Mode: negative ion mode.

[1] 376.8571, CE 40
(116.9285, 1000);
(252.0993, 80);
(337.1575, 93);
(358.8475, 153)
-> Likely inorganic or metal-containing ion. Retention 1235 s.

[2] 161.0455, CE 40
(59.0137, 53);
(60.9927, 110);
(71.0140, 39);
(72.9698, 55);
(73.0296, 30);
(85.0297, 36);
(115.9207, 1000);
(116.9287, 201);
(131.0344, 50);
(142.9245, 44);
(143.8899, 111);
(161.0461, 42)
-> Tentative composition C6H9O5-. The spectrum may be mixed. Retention 1234 s.

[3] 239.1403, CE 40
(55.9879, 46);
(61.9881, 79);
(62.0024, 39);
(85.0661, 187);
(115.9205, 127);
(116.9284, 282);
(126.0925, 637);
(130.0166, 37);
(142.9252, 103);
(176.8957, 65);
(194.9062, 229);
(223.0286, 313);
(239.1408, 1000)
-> Tentative composition C12H19N2O3-. Retention 1236 s.

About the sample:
Mass spectrometer: Thermo Q Exactive HF-X Orbitrap
Sample: method: negative ion data-dependent MS/MS; run type: pooled QC; chromatography: HILIC; SeQuant ZIC- pHILIC (150 x 2.1mm,5um); material: Blood (serum)
Dataset: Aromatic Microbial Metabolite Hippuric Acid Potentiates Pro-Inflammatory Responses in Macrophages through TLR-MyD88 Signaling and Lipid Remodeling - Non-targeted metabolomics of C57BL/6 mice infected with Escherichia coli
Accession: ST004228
